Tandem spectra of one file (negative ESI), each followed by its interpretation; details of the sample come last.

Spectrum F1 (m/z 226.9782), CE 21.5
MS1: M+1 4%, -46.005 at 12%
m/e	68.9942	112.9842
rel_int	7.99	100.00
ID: Reads as inorganic or metal-containing ion. This scan alone may not settle the call. Estimated probability 0.78. Retention 1601 s.

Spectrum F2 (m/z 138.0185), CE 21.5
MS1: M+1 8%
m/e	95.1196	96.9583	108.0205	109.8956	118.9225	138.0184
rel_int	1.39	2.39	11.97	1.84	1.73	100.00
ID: Reads as inorganic or metal-containing ion. This scan alone may not settle the call. Estimated probability 0.78. Retention 1601 s.

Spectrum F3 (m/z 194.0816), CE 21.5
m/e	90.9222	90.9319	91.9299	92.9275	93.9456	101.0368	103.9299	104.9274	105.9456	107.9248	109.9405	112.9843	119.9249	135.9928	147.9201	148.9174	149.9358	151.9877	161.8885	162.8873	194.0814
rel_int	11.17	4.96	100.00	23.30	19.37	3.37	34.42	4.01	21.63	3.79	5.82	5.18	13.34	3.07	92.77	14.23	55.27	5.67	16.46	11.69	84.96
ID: Reads as inorganic or metal-containing ion. Estimated probability 0.80. The spectrum may be mixed. Retention 1601 s.

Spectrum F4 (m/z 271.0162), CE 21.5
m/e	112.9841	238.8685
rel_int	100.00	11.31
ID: Reads as inorganic or metal-containing ion. Estimated probability 0.80. Retention 1601 s.

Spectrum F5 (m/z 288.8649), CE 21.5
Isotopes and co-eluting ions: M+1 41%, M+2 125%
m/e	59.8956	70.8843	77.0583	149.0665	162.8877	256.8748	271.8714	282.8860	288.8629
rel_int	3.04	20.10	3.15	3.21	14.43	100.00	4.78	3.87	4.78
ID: Reads as inorganic or metal-containing ion. Estimated probability 0.80. Retention 1601 s.

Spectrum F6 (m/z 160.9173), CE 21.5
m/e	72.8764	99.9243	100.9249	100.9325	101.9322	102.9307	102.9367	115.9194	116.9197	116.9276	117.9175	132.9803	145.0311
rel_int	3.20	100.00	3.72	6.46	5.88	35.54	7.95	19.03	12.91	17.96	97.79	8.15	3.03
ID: Reads as inorganic or metal-containing ion. Estimated probability 0.80. The spectrum may be mixed. Retention 1601 s.

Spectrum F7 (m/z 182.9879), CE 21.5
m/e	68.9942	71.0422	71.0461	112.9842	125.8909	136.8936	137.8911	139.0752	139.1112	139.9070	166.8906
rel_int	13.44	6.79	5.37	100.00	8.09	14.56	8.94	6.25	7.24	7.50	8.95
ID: Reads as inorganic or metal-containing ion. Estimated probability 0.80. The spectrum may be mixed. Retention 1602 s.

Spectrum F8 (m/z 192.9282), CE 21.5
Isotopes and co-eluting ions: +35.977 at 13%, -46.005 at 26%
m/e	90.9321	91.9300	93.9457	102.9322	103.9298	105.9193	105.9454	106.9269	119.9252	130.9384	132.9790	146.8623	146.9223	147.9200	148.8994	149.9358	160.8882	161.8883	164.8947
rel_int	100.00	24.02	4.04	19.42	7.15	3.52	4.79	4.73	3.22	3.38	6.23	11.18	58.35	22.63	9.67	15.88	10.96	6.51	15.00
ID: Reads as inorganic or metal-containing ion. Estimated probability 0.80. Retention 1602 s.

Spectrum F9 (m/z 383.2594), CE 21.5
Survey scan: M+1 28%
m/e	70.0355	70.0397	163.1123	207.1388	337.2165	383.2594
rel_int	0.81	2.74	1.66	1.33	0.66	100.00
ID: Ion C25H35O3-, likely [M-H]- of C25H36O3; structure open. Class: Benzene and substituted derivatives. This scan alone may not settle the call. Estimated probability 0.89. Retention 1602 s.
Peaks:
- 163.1123: C11H15O-
- 207.1388: C13H19O2-
- 337.2165: C23H29O2- (loss of C2H6O)
- 383.2594: C25H35O3- (precursor)

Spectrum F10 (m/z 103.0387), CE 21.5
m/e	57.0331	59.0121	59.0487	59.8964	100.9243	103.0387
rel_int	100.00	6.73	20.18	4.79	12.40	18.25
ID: Precursor loses CO2 to 59.0487, CH2O2 to 57.0331. Retention 1603 s.

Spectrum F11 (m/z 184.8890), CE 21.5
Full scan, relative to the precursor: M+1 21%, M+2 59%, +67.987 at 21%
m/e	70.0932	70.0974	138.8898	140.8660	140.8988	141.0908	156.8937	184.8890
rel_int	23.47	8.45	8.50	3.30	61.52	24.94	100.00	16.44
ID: Precursor loses CO to 156.8937, CO2 to 140.8988. Retention 1603 s.

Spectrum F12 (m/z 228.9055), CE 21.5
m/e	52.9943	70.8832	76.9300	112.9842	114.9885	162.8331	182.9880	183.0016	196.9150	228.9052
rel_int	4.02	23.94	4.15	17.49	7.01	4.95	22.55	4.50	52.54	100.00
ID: Reads as inorganic or metal-containing ion. Estimated probability 0.80. Retention 1603 s.

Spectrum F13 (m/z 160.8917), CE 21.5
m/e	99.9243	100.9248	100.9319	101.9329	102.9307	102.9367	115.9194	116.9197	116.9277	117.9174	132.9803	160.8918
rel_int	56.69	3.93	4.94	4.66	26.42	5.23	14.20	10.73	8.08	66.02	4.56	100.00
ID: Reads as inorganic or metal-containing ion. Estimated probability 0.80. The spectrum may be mixed. Retention 1603 s.

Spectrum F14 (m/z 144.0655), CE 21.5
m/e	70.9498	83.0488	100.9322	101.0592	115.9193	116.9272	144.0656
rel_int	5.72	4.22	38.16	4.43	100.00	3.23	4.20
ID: Reads as inorganic or metal-containing ion. Estimated probability 0.80. Retention 1603 s.

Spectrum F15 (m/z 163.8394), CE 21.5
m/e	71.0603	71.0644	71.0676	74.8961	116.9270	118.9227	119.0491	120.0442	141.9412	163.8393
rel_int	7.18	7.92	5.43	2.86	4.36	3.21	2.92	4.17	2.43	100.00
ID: Reads as inorganic or metal-containing ion. This scan alone may not settle the call. Estimated probability 0.78. Retention 1603 s.

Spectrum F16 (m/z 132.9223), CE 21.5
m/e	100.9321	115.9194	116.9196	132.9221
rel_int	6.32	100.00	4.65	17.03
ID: Reads as inorganic or metal-containing ion. This scan alone may not settle the call. Estimated probability 0.78. Retention 1604 s.

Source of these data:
Organism or sample type: Solanum lycopersicum
Acquired on: Thermo Q Exactive Plus Orbitrap
Sample: extract: isopropanol/chloroform/methanol lipid extraction; material: roots; treatment: control (no waterlogging); strain: Moneymaker; method: C30 reversed phase, negative mode; chromatography: Reversed phase; Thermo Accucore C30 (150 x 2.1mm,2.6um)
Project: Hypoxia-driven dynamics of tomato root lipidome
